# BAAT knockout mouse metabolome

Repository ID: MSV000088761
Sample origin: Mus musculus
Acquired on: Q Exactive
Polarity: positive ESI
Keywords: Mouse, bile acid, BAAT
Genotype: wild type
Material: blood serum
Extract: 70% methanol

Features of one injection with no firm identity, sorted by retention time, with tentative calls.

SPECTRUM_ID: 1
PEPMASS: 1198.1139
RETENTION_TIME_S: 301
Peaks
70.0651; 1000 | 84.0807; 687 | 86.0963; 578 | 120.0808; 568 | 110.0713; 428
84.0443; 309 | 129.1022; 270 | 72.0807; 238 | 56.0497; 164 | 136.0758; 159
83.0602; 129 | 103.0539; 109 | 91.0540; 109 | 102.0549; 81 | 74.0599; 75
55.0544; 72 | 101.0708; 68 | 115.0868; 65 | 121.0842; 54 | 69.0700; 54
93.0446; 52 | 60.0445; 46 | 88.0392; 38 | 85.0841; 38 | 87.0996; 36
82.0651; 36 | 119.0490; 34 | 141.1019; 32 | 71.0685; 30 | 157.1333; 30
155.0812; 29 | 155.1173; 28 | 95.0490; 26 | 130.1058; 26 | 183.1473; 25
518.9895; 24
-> By mass alone: 136.0758 C8H10NO+, 129.1022 C6H13N2O+, 115.0868 C5H11N2O+, 110.0713 C5H8N3+, 103.0539 C8H7+, 102.0549 C4H8NO2+, 101.0708 C4H9N2O+, 93.0446 C5H5N2+, 91.0540 C7H7+, 86.0963 C5H12N+, 84.0807 C5H10N+, 84.0443 C4H6NO+, 83.0602 C4H7N2+, 74.0599 C3H8NO+, 72.0807 C4H10N+, 70.0651 C4H8N+, 69.0700 C5H9+, 56.0497 C3H6N+, 55.0544 C4H7+. Often a marker: 136.0758 (tyrosine immonium), 110.0713 (histidine immonium), 86.0963 (leucine or isoleucine immonium); isomers are possible. No formula scored well. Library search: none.

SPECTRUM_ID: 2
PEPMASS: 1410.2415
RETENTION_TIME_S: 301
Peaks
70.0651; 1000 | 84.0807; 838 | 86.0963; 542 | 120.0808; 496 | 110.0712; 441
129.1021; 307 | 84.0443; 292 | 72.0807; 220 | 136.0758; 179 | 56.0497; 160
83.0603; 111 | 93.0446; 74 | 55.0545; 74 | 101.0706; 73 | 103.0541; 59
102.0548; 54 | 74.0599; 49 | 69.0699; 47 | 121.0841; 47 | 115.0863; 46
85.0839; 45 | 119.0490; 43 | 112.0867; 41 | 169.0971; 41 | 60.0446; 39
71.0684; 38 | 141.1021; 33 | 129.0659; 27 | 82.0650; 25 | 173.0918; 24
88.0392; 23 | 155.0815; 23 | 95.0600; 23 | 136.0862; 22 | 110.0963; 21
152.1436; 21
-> By mass alone: 136.0758 C8H10NO+, 129.1021 C6H13N2O+, 110.0712 C5H8N3+, 103.0541 C8H7+, 102.0548 C4H8NO2+, 101.0706 C4H9N2O+, 93.0446 C5H5N2+, 86.0963 C5H12N+, 84.0807 C5H10N+, 84.0443 C4H6NO+, 83.0603 C4H7N2+, 72.0807 C4H10N+, 70.0651 C4H8N+, 56.0497 C3H6N+, 55.0545 C4H7+. Often a marker: 136.0758 (tyrosine immonium), 110.0712 (histidine immonium), 86.0963 (leucine or isoleucine immonium); isomers are possible. No formula scored well. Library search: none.

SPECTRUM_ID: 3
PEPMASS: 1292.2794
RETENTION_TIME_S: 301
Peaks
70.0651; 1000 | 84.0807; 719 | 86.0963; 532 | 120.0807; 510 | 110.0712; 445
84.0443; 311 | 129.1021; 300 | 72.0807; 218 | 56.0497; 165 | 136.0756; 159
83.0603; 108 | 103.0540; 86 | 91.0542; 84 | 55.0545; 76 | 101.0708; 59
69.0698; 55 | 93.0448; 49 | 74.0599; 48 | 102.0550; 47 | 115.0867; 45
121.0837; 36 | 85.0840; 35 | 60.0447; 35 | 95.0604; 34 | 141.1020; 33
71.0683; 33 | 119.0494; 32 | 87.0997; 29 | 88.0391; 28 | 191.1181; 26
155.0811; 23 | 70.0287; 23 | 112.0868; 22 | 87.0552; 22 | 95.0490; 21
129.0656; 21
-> By mass alone: 136.0756 C8H10NO+, 129.1021 C6H13N2O+, 110.0712 C5H8N3+, 103.0540 C8H7+, 101.0708 C4H9N2O+, 91.0542 C7H7+, 86.0963 C5H12N+, 84.0807 C5H10N+, 84.0443 C4H6NO+, 83.0603 C4H7N2+, 72.0807 C4H10N+, 70.0651 C4H8N+, 69.0698 C5H9+, 56.0497 C3H6N+, 55.0545 C4H7+. Often a marker: 136.0756 (tyrosine immonium), 110.0712 (histidine immonium), 86.0963 (leucine or isoleucine immonium); isomers are possible. No formula scored well. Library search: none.

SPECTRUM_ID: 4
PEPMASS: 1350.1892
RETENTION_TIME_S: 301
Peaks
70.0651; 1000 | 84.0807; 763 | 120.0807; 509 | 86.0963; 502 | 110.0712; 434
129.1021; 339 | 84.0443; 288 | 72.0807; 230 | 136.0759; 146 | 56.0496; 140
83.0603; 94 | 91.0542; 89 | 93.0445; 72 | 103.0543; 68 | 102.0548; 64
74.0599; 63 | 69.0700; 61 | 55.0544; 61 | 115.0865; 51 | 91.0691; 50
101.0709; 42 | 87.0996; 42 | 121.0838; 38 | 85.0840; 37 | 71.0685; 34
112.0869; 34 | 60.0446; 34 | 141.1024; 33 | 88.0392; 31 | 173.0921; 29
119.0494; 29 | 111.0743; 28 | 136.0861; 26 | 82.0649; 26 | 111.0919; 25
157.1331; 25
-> By mass alone: 136.0759 C8H10NO+, 129.1021 C6H13N2O+, 115.0865 C5H11N2O+, 110.0712 C5H8N3+, 103.0543 C8H7+, 102.0548 C4H8NO2+, 93.0445 C5H5N2+, 91.0542 C7H7+, 86.0963 C5H12N+, 84.0807 C5H10N+, 84.0443 C4H6NO+, 83.0603 C4H7N2+, 74.0599 C3H8NO+, 72.0807 C4H10N+, 70.0651 C4H8N+, 69.0700 C5H9+, 56.0496 C3H6N+, 55.0544 C4H7+. Often a marker: 110.0712 (histidine immonium), 86.0963 (leucine or isoleucine immonium), 84.0807 (lysine or pipecolate immonium); isomers are possible. No formula scored well. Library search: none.

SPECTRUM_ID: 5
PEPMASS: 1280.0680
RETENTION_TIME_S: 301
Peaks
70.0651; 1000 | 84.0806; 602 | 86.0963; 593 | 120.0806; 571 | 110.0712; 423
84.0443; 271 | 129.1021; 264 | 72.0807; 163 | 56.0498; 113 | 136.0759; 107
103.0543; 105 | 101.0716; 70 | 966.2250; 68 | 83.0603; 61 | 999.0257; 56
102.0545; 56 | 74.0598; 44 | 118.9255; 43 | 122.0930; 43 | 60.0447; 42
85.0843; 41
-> By mass alone: 136.0759 C8H10NO+, 129.1021 C6H13N2O+, 110.0712 C5H8N3+, 103.0543 C8H7+, 102.0545 C4H8NO2+, 86.0963 C5H12N+, 84.0806 C5H10N+, 84.0443 C4H6NO+, 83.0603 C4H7N2+, 72.0807 C4H10N+, 70.0651 C4H8N+, 56.0498 C3H6N+. Often a marker: 110.0712 (histidine immonium), 86.0963 (leucine or isoleucine immonium), 84.0806 (lysine or pipecolate immonium); isomers are possible. No formula scored well. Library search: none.

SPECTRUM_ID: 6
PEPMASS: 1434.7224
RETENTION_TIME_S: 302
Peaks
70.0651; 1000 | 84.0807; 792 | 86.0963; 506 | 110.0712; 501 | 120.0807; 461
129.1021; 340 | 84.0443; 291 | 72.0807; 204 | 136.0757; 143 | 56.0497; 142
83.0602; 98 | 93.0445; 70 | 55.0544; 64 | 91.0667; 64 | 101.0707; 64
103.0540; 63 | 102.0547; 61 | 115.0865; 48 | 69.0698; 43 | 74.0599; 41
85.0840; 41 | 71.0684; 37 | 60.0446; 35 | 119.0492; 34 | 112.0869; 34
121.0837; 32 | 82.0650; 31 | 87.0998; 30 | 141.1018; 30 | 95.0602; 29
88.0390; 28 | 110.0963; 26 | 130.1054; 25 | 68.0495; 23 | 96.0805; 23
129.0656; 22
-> By mass alone: 136.0757 C8H10NO+, 129.1021 C6H13N2O+, 110.0712 C5H8N3+, 103.0540 C8H7+, 102.0547 C4H8NO2+, 101.0707 C4H9N2O+, 93.0445 C5H5N2+, 86.0963 C5H12N+, 84.0807 C5H10N+, 84.0443 C4H6NO+, 83.0602 C4H7N2+, 72.0807 C4H10N+, 70.0651 C4H8N+, 56.0497 C3H6N+, 55.0544 C4H7+. Often a marker: 110.0712 (histidine immonium), 86.0963 (leucine or isoleucine immonium), 84.0807 (lysine or pipecolate immonium); isomers are possible. No formula scored well. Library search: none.

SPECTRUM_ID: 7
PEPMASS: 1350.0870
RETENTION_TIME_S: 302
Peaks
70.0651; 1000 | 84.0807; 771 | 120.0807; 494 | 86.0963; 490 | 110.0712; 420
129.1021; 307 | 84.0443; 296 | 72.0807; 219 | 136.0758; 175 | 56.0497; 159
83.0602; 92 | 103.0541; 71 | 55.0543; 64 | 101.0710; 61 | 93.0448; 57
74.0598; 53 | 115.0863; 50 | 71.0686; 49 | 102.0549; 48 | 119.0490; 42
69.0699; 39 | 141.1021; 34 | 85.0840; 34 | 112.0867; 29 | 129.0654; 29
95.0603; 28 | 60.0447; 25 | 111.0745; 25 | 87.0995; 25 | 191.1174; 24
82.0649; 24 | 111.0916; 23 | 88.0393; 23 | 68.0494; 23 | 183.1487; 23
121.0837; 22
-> By mass alone: 136.0758 C8H10NO+, 129.1021 C6H13N2O+, 115.0863 C5H11N2O+, 110.0712 C5H8N3+, 103.0541 C8H7+, 101.0710 C4H9N2O+, 93.0448 C5H5N2+, 86.0963 C5H12N+, 84.0807 C5H10N+, 84.0443 C4H6NO+, 83.0602 C4H7N2+, 74.0598 C3H8NO+, 72.0807 C4H10N+, 70.0651 C4H8N+, 56.0497 C3H6N+, 55.0543 C4H7+. Often a marker: 136.0758 (tyrosine immonium), 110.0712 (histidine immonium), 86.0963 (leucine or isoleucine immonium); isomers are possible. No formula scored well. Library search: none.

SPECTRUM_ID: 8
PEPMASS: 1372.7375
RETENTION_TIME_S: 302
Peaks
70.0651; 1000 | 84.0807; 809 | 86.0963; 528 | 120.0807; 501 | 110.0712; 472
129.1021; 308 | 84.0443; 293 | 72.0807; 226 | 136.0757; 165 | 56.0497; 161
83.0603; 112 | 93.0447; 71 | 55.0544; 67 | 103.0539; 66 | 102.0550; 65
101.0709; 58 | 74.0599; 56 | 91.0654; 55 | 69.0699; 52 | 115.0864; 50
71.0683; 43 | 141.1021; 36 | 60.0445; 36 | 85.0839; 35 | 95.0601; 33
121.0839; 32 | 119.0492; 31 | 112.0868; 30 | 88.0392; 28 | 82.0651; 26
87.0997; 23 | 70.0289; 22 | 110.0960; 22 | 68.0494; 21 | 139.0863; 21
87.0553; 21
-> By mass alone: 136.0757 C8H10NO+, 129.1021 C6H13N2O+, 115.0864 C5H11N2O+, 110.0712 C5H8N3+, 103.0539 C8H7+, 102.0550 C4H8NO2+, 101.0709 C4H9N2O+, 93.0447 C5H5N2+, 86.0963 C5H12N+, 84.0807 C5H10N+, 84.0443 C4H6NO+, 83.0603 C4H7N2+, 74.0599 C3H8NO+, 72.0807 C4H10N+, 70.0651 C4H8N+, 69.0699 C5H9+, 56.0497 C3H6N+, 55.0544 C4H7+. Often a marker: 136.0757 (tyrosine immonium), 110.0712 (histidine immonium), 86.0963 (leucine or isoleucine immonium); isomers are possible. No formula scored well. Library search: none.

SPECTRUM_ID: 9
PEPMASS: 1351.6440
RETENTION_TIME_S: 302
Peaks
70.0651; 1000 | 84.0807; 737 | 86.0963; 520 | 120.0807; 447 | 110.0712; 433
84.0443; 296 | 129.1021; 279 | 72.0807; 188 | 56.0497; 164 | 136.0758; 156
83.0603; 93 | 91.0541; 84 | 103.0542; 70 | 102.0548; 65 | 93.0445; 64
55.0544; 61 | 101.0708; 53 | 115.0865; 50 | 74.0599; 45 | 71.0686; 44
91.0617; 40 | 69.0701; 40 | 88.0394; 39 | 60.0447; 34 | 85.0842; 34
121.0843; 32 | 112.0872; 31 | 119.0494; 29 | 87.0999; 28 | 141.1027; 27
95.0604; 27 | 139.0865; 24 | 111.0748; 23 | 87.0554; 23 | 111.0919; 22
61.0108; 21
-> By mass alone: 136.0758 C8H10NO+, 129.1021 C6H13N2O+, 110.0712 C5H8N3+, 103.0542 C8H7+, 102.0548 C4H8NO2+, 101.0708 C4H9N2O+, 93.0445 C5H5N2+, 91.0541 C7H7+, 86.0963 C5H12N+, 84.0807 C5H10N+, 84.0443 C4H6NO+, 83.0603 C4H7N2+, 72.0807 C4H10N+, 70.0651 C4H8N+, 56.0497 C3H6N+, 55.0544 C4H7+. Often a marker: 136.0758 (tyrosine immonium), 110.0712 (histidine immonium), 86.0963 (leucine or isoleucine immonium); isomers are possible. No formula scored well. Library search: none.

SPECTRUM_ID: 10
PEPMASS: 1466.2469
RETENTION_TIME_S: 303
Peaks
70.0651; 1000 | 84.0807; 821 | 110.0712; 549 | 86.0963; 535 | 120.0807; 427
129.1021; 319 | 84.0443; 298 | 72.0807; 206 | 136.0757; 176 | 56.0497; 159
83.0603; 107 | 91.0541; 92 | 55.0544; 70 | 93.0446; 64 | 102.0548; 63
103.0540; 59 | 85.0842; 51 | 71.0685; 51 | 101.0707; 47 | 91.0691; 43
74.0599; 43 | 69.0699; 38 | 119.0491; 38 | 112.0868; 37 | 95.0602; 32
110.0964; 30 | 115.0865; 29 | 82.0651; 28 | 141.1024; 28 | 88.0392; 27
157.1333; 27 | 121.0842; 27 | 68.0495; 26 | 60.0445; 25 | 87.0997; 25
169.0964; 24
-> By mass alone: 136.0757 C8H10NO+, 129.1021 C6H13N2O+, 110.0712 C5H8N3+, 103.0540 C8H7+, 102.0548 C4H8NO2+, 93.0446 C5H5N2+, 91.0541 C7H7+, 86.0963 C5H12N+, 84.0807 C5H10N+, 84.0443 C4H6NO+, 83.0603 C4H7N2+, 72.0807 C4H10N+, 70.0651 C4H8N+, 56.0497 C3H6N+, 55.0544 C4H7+. Often a marker: 136.0757 (tyrosine immonium), 110.0712 (histidine immonium), 86.0963 (leucine or isoleucine immonium); isomers are possible. No formula scored well. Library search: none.

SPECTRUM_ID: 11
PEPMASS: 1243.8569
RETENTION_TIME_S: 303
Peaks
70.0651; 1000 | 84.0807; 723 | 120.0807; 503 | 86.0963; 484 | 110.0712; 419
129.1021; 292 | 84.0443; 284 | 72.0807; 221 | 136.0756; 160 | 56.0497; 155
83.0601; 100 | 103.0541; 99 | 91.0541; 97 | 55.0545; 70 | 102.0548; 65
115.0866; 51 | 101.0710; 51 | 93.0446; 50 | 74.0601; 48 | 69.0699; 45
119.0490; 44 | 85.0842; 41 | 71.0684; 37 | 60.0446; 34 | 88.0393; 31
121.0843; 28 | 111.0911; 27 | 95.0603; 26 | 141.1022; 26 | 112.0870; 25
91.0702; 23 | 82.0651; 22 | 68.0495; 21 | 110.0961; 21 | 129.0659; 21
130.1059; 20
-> By mass alone: 136.0756 C8H10NO+, 129.1021 C6H13N2O+, 115.0866 C5H11N2O+, 110.0712 C5H8N3+, 103.0541 C8H7+, 102.0548 C4H8NO2+, 101.0710 C4H9N2O+, 93.0446 C5H5N2+, 91.0541 C7H7+, 86.0963 C5H12N+, 84.0807 C5H10N+, 84.0443 C4H6NO+, 83.0601 C4H7N2+, 72.0807 C4H10N+, 70.0651 C4H8N+, 56.0497 C3H6N+, 55.0545 C4H7+. Often a marker: 136.0756 (tyrosine immonium), 110.0712 (histidine immonium), 86.0963 (leucine or isoleucine immonium); isomers are possible. No formula scored well. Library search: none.

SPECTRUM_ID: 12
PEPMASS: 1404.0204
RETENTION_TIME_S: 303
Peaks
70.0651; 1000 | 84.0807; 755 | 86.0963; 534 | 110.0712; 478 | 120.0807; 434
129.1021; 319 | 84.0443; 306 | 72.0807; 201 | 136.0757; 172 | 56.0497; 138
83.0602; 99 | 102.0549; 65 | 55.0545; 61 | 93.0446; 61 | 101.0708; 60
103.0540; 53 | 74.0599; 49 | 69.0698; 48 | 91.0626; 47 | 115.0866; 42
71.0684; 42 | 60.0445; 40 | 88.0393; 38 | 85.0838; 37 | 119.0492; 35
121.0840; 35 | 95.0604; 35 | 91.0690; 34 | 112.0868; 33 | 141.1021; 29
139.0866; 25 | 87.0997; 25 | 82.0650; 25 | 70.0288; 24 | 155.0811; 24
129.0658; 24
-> By mass alone: 136.0757 C8H10NO+, 129.1021 C6H13N2O+, 110.0712 C5H8N3+, 103.0540 C8H7+, 102.0549 C4H8NO2+, 101.0708 C4H9N2O+, 93.0446 C5H5N2+, 86.0963 C5H12N+, 84.0807 C5H10N+, 84.0443 C4H6NO+, 83.0602 C4H7N2+, 72.0807 C4H10N+, 70.0651 C4H8N+, 56.0497 C3H6N+, 55.0545 C4H7+. Often a marker: 136.0757 (tyrosine immonium), 110.0712 (histidine immonium), 86.0963 (leucine or isoleucine immonium); isomers are possible. No formula scored well. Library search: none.

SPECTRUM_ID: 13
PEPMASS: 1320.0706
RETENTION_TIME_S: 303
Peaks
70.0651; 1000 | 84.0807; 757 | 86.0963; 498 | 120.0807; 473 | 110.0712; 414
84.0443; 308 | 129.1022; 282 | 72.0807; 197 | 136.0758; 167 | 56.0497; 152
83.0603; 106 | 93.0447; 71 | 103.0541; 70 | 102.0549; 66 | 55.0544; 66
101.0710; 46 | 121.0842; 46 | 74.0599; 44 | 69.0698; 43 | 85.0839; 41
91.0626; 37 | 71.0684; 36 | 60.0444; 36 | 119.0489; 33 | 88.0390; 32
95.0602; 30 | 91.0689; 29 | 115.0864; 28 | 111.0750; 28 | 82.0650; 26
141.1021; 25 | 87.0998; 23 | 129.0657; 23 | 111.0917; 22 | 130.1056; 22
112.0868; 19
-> By mass alone: 136.0758 C8H10NO+, 129.1022 C6H13N2O+, 110.0712 C5H8N3+, 103.0541 C8H7+, 102.0549 C4H8NO2+, 93.0447 C5H5N2+, 86.0963 C5H12N+, 84.0807 C5H10N+, 84.0443 C4H6NO+, 83.0603 C4H7N2+, 72.0807 C4H10N+, 70.0651 C4H8N+, 56.0497 C3H6N+, 55.0544 C4H7+. Often a marker: 136.0758 (tyrosine immonium), 110.0712 (histidine immonium), 86.0963 (leucine or isoleucine immonium); isomers are possible. No formula scored well. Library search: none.

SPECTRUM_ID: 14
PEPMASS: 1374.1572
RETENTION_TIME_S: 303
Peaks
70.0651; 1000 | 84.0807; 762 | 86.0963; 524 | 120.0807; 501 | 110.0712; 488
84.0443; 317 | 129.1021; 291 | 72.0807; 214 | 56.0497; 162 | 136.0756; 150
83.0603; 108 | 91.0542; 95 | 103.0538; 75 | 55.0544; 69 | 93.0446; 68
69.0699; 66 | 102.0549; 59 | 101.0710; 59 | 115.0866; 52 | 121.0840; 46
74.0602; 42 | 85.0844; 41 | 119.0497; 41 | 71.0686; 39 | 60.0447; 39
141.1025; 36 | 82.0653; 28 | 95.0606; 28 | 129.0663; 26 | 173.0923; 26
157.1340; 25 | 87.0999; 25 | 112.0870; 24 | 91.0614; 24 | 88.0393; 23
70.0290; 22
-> By mass alone: 136.0756 C8H10NO+, 129.1021 C6H13N2O+, 115.0866 C5H11N2O+, 110.0712 C5H8N3+, 103.0538 C8H7+, 102.0549 C4H8NO2+, 101.0710 C4H9N2O+, 93.0446 C5H5N2+, 91.0542 C7H7+, 86.0963 C5H12N+, 84.0807 C5H10N+, 84.0443 C4H6NO+, 83.0603 C4H7N2+, 72.0807 C4H10N+, 70.0651 C4H8N+, 69.0699 C5H9+, 56.0497 C3H6N+, 55.0544 C4H7+. Often a marker: 110.0712 (histidine immonium), 86.0963 (leucine or isoleucine immonium), 84.0807 (lysine or pipecolate immonium); isomers are possible. No formula scored well. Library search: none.

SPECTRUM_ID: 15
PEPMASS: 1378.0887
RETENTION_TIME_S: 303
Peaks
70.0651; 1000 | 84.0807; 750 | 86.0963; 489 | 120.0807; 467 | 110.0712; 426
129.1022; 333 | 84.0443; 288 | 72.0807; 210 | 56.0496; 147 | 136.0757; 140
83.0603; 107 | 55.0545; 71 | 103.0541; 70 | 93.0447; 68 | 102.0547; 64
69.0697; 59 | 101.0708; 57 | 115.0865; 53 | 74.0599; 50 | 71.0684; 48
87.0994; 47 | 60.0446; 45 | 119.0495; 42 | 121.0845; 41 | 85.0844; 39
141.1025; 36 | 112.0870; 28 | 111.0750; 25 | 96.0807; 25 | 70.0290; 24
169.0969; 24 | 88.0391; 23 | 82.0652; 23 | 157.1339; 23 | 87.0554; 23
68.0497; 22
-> By mass alone: 136.0757 C8H10NO+, 129.1022 C6H13N2O+, 115.0865 C5H11N2O+, 110.0712 C5H8N3+, 103.0541 C8H7+, 102.0547 C4H8NO2+, 101.0708 C4H9N2O+, 93.0447 C5H5N2+, 86.0963 C5H12N+, 84.0807 C5H10N+, 84.0443 C4H6NO+, 83.0603 C4H7N2+, 74.0599 C3H8NO+, 72.0807 C4H10N+, 70.0651 C4H8N+, 69.0697 C5H9+, 56.0496 C3H6N+, 55.0545 C4H7+. Often a marker: 110.0712 (histidine immonium), 86.0963 (leucine or isoleucine immonium), 84.0807 (lysine or pipecolate immonium); isomers are possible. No formula scored well. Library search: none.

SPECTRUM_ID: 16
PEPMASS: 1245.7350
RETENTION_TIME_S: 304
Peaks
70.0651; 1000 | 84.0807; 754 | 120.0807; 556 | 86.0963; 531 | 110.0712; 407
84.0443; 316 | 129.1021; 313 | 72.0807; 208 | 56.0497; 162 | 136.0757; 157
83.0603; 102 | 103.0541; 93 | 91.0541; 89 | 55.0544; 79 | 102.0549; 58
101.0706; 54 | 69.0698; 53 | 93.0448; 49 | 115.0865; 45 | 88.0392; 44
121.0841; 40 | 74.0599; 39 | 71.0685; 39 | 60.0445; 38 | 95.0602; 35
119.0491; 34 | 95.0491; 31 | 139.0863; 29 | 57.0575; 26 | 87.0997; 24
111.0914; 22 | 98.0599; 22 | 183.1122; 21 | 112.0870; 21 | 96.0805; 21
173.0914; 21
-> By mass alone: 136.0757 C8H10NO+, 129.1021 C6H13N2O+, 110.0712 C5H8N3+, 103.0541 C8H7+, 102.0549 C4H8NO2+, 101.0706 C4H9N2O+, 91.0541 C7H7+, 86.0963 C5H12N+, 84.0807 C5H10N+, 84.0443 C4H6NO+, 83.0603 C4H7N2+, 72.0807 C4H10N+, 70.0651 C4H8N+, 69.0698 C5H9+, 56.0497 C3H6N+, 55.0544 C4H7+. Often a marker: 136.0757 (tyrosine immonium), 110.0712 (histidine immonium), 86.0963 (leucine or isoleucine immonium); isomers are possible. No formula scored well. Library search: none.
